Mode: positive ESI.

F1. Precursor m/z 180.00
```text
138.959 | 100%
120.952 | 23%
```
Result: Likely inorganic or metal-containing ion. A better scan would help confirm this. Confidence 0.78. Eluted at 590 s.

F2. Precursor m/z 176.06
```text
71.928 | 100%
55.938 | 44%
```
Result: Likely inorganic or metal-containing ion. A better scan would help confirm this. Confidence 0.78. Eluted at 591 s.

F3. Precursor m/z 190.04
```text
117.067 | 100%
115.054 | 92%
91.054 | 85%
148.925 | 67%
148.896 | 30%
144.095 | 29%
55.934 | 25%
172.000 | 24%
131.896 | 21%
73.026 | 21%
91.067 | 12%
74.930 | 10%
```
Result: Likely inorganic or metal-containing ion. A better scan would help confirm this. Confidence 0.78. Eluted at 591 s.

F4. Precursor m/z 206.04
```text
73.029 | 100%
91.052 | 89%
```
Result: Likely inorganic or metal-containing ion. A better scan would help confirm this. Confidence 0.78. Eluted at 591 s.

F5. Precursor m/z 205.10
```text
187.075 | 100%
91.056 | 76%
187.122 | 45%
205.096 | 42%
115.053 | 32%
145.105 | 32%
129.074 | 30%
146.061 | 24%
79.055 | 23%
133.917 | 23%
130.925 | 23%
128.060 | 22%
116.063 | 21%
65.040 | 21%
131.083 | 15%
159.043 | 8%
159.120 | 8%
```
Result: Likely inorganic or metal-containing ion. A better scan would help confirm this. Confidence 0.78. Eluted at 595 s.

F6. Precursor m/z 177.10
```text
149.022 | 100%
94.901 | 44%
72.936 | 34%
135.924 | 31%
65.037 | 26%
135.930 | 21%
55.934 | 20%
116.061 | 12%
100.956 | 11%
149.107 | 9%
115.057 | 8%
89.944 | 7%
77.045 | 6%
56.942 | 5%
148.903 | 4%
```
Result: Likely inorganic or metal-containing ion. A better scan would help confirm this. Confidence 0.78. Eluted at 597 s.

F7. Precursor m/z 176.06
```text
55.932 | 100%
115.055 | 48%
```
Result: Likely inorganic or metal-containing ion. A better scan would help confirm this. Confidence 0.78. Eluted at 599 s.

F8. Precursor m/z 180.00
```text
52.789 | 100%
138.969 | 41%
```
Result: Likely inorganic or metal-containing ion. A better scan would help confirm this. Confidence 0.78. Eluted at 600 s.

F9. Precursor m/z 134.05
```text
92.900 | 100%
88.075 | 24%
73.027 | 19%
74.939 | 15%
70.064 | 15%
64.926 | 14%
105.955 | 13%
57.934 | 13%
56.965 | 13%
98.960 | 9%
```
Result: Likely inorganic or metal-containing ion. A better scan would help confirm this. Confidence 0.78. Eluted at 604 s.

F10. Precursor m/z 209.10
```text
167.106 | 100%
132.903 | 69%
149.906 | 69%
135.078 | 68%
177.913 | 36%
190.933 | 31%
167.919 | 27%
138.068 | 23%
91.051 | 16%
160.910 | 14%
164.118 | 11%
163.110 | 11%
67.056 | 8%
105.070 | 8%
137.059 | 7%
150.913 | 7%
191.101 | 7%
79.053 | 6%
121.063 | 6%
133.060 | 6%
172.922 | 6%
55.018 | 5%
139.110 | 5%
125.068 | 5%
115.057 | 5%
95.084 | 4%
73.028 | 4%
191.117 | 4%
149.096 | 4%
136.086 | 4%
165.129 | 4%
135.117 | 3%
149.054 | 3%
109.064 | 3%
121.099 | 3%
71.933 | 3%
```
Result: Likely inorganic or metal-containing ion. A better scan would help confirm this. Confidence 0.78. Eluted at 606 s.

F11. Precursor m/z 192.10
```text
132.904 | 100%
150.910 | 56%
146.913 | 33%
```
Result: Likely inorganic or metal-containing ion. A better scan would help confirm this. Confidence 0.78. Eluted at 607 s.

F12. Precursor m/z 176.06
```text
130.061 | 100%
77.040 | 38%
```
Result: Likely inorganic or metal-containing ion. A better scan would help confirm this. Confidence 0.78. Eluted at 609 s.

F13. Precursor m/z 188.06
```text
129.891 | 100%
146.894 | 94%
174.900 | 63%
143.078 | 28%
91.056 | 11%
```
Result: Likely inorganic or metal-containing ion. Confidence 0.80. Eluted at 609 s.

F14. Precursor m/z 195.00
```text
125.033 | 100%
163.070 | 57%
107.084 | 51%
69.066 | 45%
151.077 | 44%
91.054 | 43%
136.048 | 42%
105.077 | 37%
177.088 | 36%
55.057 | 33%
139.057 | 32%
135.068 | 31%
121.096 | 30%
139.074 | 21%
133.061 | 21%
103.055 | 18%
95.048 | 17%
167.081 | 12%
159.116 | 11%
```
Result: Unassigned. Eluted at 611 s.

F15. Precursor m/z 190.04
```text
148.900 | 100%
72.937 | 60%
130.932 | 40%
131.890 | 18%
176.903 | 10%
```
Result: Likely inorganic or metal-containing ion. A better scan would help confirm this. Confidence 0.78. Eluted at 612 s.

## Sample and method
Organism: Mus musculus
Instrument: ABI Sciex 5600 TripleTOF
Sample: treatment: none (chow diet); material: serum; genotype: Ahr knockout (Ahr-/-); chromatography: Reversed phase; ACQUITY UPLC BEH C18 (100 x 2.1mm,1.7um)
Study: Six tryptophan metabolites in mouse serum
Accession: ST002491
